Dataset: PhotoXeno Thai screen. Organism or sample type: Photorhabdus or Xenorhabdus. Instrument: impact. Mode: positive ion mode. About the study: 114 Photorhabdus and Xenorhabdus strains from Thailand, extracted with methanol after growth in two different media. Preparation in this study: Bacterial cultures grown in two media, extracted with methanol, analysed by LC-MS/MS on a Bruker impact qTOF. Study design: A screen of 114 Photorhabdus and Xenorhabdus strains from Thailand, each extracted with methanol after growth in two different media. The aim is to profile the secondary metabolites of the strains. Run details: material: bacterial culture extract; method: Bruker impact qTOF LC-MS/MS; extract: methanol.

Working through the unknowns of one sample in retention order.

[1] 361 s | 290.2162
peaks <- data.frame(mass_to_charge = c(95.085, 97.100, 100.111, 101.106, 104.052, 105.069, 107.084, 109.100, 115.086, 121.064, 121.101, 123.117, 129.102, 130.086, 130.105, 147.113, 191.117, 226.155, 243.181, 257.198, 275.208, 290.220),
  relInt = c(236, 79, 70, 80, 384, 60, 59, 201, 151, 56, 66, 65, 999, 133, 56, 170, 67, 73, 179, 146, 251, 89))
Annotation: Low-mass fragments fit 115.086 C5H11N2O+, 101.106 C5H13N2+, 100.111 C6H14N+, 97.100 C7H13+. Formula: undetermined. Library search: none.

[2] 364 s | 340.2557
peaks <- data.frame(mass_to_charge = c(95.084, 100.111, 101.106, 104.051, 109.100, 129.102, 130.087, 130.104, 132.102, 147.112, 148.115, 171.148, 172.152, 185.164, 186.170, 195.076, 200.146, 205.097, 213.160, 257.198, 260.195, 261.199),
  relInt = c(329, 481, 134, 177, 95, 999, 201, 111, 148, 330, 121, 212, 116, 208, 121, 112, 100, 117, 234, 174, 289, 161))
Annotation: Low-mass fragments fit 130.087 C6H12NO2+, 101.106 C5H13N2+, 100.111 C6H14N+. Candidate ion formulas, none certain: C18H34N3O3+ (score 0.23, explains 77%). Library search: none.

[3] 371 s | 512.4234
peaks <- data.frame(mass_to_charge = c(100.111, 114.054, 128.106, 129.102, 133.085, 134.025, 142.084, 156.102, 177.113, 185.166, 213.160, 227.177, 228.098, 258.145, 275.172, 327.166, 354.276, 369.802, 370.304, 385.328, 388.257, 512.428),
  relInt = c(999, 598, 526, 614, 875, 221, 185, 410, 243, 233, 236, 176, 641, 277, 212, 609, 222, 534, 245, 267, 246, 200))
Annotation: Low-mass fragments fit 100.111 C6H14N+. Formula: undetermined. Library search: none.
